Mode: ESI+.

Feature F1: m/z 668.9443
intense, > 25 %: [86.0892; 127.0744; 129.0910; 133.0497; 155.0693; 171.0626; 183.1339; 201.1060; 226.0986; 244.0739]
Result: No confident match or formula. It comes off at 3.0 min.

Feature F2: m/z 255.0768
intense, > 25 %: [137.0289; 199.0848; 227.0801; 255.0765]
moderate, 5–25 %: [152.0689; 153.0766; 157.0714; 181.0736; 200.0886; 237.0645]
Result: Ion formula probably C14H11N2O3+. It comes off at 4.0 min.

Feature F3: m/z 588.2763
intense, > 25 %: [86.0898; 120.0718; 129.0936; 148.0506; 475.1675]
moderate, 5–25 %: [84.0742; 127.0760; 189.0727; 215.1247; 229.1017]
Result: By mass alone: 127.0760 C7H11O2+. It comes off at 3.5 min.

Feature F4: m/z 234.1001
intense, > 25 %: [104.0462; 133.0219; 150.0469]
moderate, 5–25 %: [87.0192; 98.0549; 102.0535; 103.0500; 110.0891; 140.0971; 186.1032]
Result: By mass alone: 103.0500 C3H7N2O2+. It comes off at 3.6 min.

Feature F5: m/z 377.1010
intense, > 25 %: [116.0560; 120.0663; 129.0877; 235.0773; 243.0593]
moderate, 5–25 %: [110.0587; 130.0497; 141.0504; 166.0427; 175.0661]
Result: By mass alone: 130.0497 C5H8NO3+, 120.0663 C4H10NO3+. It comes off at 2.9 min.

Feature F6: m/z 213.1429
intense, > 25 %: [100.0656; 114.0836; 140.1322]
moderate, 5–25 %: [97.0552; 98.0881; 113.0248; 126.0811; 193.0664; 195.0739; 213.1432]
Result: Unassigned. It comes off at 3.4 min.

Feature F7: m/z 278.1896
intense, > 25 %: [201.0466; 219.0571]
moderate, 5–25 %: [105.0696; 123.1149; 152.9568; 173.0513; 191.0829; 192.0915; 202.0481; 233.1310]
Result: Ion formula probably C20H24N+. This scan alone may not settle the call. Much of the strong signal is not assigned to this ion. It comes off at 5.1 min.

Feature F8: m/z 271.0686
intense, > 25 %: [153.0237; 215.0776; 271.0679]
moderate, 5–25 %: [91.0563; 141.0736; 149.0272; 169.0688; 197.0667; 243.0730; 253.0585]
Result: Neutral losses: H2O to 253.0585, CO to 243.0730. It comes off at 4.5 min.

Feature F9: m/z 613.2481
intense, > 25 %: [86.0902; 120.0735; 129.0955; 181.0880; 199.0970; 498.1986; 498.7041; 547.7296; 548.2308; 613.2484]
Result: Unassigned. It comes off at 3.8 min.

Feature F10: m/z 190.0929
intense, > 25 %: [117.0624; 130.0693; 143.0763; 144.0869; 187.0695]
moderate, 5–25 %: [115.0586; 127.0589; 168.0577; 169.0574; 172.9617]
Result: Neutral losses: CH2O2 to 144.0869. It comes off at 4.4 min.

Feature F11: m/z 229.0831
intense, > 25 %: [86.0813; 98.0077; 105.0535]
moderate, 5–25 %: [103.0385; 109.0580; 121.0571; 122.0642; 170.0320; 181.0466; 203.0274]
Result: By mass alone: 103.0385 C4H7O3+. It comes off at 2.9 min.

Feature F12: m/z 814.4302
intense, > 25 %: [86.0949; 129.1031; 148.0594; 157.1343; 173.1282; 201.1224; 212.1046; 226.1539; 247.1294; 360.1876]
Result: By mass alone: 157.1343 C8H17N2O+. It comes off at 4.1 min.

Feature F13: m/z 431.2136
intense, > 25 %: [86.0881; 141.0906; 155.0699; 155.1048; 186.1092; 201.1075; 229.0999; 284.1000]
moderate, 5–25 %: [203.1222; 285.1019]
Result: Not annotated. It comes off at 3.1 min.

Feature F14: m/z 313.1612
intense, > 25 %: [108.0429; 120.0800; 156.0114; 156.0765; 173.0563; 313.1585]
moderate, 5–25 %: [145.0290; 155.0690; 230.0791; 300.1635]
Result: By mass alone: 120.0800 C8H10N+. Commonly read as 120.0800 (phenylalanine immonium), though other structures fit. It comes off at 4.0 min.

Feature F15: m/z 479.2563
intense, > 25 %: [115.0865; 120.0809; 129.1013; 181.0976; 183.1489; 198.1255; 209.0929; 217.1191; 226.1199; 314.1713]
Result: By mass alone: 120.0809 C8H10N+, 115.0865 C5H11N2O+. Commonly read as 120.0809 (phenylalanine immonium), though other structures fit. It comes off at 3.3 min.

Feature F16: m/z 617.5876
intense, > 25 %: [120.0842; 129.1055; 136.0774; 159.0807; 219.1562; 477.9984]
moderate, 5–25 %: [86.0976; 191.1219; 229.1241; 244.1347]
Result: Not annotated. It comes off at 4.5 min.

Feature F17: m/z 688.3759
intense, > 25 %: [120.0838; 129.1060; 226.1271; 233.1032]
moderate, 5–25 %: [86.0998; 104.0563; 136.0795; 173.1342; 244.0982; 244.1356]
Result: Not annotated. It comes off at 4.5 min.

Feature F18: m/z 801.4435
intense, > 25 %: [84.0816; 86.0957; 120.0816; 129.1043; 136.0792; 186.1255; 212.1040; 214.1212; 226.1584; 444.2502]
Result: By mass alone: 120.0816 C8H10N+, 86.0957 C5H12N+, 84.0816 C5H10N+. Commonly read as 120.0816 (phenylalanine immonium), 86.0957 (leucine or isoleucine immonium), 84.0816 (lysine or pipecolate immonium), though other structures fit. It comes off at 4.5 min.

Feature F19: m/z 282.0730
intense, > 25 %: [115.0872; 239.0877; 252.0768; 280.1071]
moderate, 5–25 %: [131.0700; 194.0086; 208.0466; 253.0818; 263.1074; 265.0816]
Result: Unknown. It comes off at 4.6 min.

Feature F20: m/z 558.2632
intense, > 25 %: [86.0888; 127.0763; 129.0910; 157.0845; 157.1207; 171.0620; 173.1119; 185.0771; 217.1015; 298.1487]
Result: By mass alone: 129.0910 C7H13O2+. It comes off at 3.0 min.

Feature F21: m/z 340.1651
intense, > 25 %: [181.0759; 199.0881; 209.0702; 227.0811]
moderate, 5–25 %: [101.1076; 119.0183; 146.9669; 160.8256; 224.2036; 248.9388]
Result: C19H22N3O3+; most likely C19H21N3O3 as [M+H]+. No structure assigned. It comes off at 5.0 min.

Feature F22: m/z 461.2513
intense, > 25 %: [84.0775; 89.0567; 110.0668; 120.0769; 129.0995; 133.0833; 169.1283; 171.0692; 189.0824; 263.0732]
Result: No annotation. It comes off at 3.9 min.

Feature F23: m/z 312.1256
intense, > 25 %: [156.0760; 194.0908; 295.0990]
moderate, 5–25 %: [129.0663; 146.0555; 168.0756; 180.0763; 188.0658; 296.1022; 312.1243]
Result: Neutral losses: NH3 to 295.0990. By mass alone: 156.0760 C6H10N3O2+. It comes off at 4.1 min.

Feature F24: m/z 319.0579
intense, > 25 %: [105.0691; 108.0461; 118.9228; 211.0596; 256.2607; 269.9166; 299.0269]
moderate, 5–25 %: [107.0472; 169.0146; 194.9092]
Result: The ion is C17H12NaO5+. Another ion of the same compound would help confirm this. Much of the strong signal is not assigned to this ion. It comes off at 5.3 min.

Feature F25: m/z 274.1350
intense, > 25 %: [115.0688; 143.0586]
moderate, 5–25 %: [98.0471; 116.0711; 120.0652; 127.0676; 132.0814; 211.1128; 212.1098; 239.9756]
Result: By mass alone: 132.0814 C9H10N+. It comes off at 3.2 min.

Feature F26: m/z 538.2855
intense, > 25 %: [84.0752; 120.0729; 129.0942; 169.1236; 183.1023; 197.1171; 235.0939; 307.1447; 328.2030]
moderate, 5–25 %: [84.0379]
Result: Unassigned. It comes off at 3.9 min.

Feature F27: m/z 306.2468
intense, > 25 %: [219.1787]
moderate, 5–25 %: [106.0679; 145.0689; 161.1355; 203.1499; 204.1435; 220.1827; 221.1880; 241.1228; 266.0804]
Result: Not annotated. It comes off at 4.6 min.

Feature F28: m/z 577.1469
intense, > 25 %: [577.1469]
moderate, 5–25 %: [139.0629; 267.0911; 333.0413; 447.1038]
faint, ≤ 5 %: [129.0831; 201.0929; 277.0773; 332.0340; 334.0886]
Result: Candidate ion formulas, none certain: C26H25F3N4O6P+, score 0.44; C29H24F2N4O5P+, score 0.24. It comes off at 3.2 min.

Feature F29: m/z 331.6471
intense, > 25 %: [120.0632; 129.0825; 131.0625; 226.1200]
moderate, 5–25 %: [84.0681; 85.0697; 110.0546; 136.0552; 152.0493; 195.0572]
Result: Not annotated. It comes off at 3.2 min.

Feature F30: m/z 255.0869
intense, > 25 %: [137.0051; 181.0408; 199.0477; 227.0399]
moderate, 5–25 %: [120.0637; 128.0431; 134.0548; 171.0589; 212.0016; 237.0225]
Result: Not annotated. It comes off at 3.9 min.

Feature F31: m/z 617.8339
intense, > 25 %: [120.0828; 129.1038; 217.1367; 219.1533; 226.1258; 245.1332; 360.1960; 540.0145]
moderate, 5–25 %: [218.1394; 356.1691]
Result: No confident match or formula. It comes off at 4.3 min.

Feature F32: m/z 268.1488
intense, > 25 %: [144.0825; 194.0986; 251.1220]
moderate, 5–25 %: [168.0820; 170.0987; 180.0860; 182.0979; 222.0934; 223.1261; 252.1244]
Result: Neutral losses: NH3 to 251.1220, CH3NO to 223.1261. Candidate ion formulas, none certain: C13H22N3OS+, score 0.75; C9H22N3O6+, score 0.08. The first would be C13H21N3OS as [M+H]+. Assuming C13H22N3OS+: assigned ions: 251.1220 C13H19N2OS+, 223.1261 C12H19N2S+, 222.0934 C12H16NOS+, 194.0986 C11H16NS+, 170.0987 C9H16NS+. It comes off at 4.4 min.

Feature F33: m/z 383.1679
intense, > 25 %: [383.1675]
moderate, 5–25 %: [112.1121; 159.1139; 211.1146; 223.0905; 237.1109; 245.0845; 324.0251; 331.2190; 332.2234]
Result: Ion formula probably C17H28NaO8+. It comes off at 5.0 min.

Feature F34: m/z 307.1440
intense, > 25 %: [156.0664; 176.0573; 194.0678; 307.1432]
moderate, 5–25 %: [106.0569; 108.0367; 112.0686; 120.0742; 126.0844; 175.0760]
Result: Ion formula probably C19H19N2O2+. Much of the strong signal is not assigned to this ion. It comes off at 3.9 min.

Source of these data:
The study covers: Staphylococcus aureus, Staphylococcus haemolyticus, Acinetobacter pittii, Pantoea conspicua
Instrument: maXis
Preparation in this study: 50% MeOH extraction of bacterial isolates; C18 reversed-phase UHPLC, Bruker maXis Impact QTOF, positive mode LC-MS/MS, 5 uL injection.
Material: bacterial isolate extract
Method: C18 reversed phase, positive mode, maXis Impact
Extract: 50% methanol
Study: Metabolome vs Metagenome Project
Tags: Bacteria, ISS
